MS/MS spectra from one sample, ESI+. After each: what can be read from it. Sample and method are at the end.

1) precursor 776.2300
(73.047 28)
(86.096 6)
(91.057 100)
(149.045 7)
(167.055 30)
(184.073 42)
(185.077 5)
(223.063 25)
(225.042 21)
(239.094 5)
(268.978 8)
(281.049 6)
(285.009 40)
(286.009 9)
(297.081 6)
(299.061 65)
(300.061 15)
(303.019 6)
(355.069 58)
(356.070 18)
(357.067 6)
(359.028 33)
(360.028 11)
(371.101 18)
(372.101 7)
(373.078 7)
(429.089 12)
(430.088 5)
Reads as siloxane background ion. Estimated probability 0.95. Retention 342 s.

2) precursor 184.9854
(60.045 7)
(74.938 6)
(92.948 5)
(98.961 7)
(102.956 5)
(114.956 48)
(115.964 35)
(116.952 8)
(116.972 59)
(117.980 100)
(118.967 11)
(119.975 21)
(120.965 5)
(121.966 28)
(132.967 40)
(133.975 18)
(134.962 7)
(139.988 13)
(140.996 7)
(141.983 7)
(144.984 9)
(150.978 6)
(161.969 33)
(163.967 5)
Reads as inorganic or metal-containing ion. Estimated probability 0.80. Retention 344 s.

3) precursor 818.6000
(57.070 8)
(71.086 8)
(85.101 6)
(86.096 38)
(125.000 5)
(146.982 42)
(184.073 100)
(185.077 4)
Tentatively the lipid PC 36:2;O2 (C44H84NO10P, [M+H]+). Estimated probability 0.62. Retention 348 s.
Fragment ions: 57.070: C4H9+; 71.086: C5H11+; 85.101: C6H13+; 86.096: C5H12N+; 125.000: C2H6O4P+; 184.073: C5H15NO4P+

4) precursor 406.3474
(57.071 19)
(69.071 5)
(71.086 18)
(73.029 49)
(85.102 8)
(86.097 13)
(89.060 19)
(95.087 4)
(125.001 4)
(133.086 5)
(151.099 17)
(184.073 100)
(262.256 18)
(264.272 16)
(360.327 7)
No annotation. Retention 350 s.

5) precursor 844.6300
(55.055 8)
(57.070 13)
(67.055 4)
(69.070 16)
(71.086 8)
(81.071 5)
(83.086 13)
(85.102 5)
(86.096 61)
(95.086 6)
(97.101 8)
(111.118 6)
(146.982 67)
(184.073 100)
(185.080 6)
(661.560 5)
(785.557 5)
Unknown. Retention 351 s.

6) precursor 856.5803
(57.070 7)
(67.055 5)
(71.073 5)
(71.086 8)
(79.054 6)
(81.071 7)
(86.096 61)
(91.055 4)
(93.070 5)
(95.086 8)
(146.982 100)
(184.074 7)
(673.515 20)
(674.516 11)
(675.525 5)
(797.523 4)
Ion formula probably C48H84NNaO8P+. Estimated probability 0.59. Retention 352 s.
Fragment ions: 57.070: C4H9+; 67.055: C5H7+; 71.086: C5H11+; 79.054: C6H7+; 81.071: C6H9+; 86.096: C5H12N+; 91.055: C7H7+; 93.070: C7H9+; 95.086: C7H11+; 146.982: C2H5NaO4P+

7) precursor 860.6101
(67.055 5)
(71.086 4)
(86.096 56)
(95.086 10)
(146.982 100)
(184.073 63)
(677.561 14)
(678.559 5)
Ion formula probably C46H87NO11P+. Estimated probability 0.61. Retention 352 s.
Fragment ions: 67.055: C5H7+; 71.086: C5H11+; 86.096: C5H12N+; 95.086: C7H11+; 184.073: C5H15NO4P+

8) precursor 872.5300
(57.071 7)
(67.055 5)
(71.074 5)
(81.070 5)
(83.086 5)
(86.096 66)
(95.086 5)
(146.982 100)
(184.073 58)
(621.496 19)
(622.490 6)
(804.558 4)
Unknown. Retention 353 s.

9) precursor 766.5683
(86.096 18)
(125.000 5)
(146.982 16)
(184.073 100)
Ion formula probably C44H81NO7P+. Class: Glycerophospholipids. Estimated probability 0.79. Retention 353 s.
Fragment ions: 86.096: C5H12N+; 125.000: C2H6O4P+; 184.073: C5H15NO4P+

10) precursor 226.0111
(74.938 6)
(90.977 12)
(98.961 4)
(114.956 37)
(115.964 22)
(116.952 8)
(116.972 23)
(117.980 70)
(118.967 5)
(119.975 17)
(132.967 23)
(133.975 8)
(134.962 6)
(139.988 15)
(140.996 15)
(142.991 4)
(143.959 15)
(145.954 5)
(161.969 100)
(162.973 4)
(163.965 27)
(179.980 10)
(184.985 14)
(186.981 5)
Reads as inorganic or metal-containing ion. Estimated probability 0.80. Retention 354 s.

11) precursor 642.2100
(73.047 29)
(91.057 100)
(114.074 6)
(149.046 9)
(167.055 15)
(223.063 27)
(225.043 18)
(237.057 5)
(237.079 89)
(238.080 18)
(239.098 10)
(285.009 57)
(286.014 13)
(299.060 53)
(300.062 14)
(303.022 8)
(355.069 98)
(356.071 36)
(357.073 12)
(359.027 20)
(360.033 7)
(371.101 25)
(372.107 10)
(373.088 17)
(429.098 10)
Reads as siloxane background ion. Estimated probability 0.95. Retention 355 s.

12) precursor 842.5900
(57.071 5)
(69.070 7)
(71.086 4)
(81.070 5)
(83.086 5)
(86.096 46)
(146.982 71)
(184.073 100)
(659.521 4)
Tentatively the lipid PC 38:4;O2 (C46H84NO10P, [M+H]+). Estimated probability 0.57. Retention 355 s.
Fragment ions: 57.071: C4H9+; 69.070: C5H9+; 71.086: C5H11+; 81.070: C6H9+; 83.086: C6H11+; 86.096: C5H12N+; 184.073: C5H15NO4P+

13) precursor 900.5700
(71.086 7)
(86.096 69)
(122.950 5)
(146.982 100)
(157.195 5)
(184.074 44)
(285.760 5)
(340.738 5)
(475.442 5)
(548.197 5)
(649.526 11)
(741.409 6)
Ion formula probably C49H84NNaO10P+. Another ion of the same compound would help confirm this. Estimated probability 0.85. Retention 357 s.
Fragment ions: 71.086: C5H11+; 86.096: C5H12N+; 122.950: CO5P+; 146.982: C2H5NaO4P+; 157.195: C11H25+; 548.197: C25H36NNaO9P+; 741.409: C40H63NaO9P+

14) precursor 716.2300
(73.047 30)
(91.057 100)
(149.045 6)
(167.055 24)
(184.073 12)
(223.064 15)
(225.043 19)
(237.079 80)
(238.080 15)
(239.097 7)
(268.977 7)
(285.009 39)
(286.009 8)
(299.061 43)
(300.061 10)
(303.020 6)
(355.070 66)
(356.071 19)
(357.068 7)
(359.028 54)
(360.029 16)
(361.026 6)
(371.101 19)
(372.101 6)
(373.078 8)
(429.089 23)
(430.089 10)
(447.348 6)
Reads as siloxane background ion. Estimated probability 0.95. Retention 357 s.

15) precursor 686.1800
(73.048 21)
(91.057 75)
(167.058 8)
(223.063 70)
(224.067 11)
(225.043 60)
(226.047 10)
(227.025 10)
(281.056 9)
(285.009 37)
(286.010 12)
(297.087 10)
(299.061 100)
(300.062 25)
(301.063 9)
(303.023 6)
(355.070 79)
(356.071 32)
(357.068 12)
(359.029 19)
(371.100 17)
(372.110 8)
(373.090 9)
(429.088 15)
Reads as siloxane background ion. Estimated probability 0.95. Retention 358 s.

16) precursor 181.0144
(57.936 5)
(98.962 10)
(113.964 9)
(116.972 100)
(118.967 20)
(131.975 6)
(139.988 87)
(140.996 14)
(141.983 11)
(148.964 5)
Reads as inorganic or metal-containing ion. Estimated probability 0.80. Retention 358 s.

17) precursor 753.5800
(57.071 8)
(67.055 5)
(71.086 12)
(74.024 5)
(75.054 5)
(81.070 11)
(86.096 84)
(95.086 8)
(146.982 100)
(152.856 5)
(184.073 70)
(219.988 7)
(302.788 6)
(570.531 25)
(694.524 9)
Tentatively the lipid SM 36:1;O2 (C41H83N2O6P, [M+Na]+). A better scan would help confirm this. Estimated probability 0.56. Retention 358 s.
Fragment ions: 57.071: C4H9+; 67.055: C5H7+; 71.086: C5H11+; 74.024: C2H4NO2+; 75.054: C2H7N2O+; 81.070: C6H9+; 86.096: C5H12N+; 95.086: C7H11+

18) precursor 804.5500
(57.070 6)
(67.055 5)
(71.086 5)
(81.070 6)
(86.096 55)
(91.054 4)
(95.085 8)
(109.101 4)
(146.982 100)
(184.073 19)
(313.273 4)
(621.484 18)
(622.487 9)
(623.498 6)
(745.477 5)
Likely formula C44H80NO8P ([M+Na]+, ion C44H80NNaO8P+). Estimated probability 0.74. Retention 361 s.
Fragment ions: 57.070: C4H9+; 67.055: C5H7+; 71.086: C5H11+; 81.070: C6H9+; 86.096: C5H12N+; 91.054: C7H7+; 95.085: C7H11+; 109.101: C8H13+; 146.982: C2H5NaO4P+; 313.273: C19H37O3+; 745.477: C41H71NaO8P+ loss of C3H9N

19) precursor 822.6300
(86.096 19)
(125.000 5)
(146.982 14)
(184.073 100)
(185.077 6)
Likely formula C48H88NO7P ([M+H]+, ion C48H89NO7P+). A better scan would help confirm this. Estimated probability 0.78. Retention 362 s.
Fragment ions: 86.096: C5H12N+; 125.000: C2H6O4P+; 184.073: C5H15NO4P+

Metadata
Mass spectrometer: Q Exactive
Preparation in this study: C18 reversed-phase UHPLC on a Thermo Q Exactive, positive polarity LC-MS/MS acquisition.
Run type: pooled QC
Method: C18 RP-UHPLC, positive mode, Q Exactive
Project: ONR HumanStudy
Keywords: Sleep
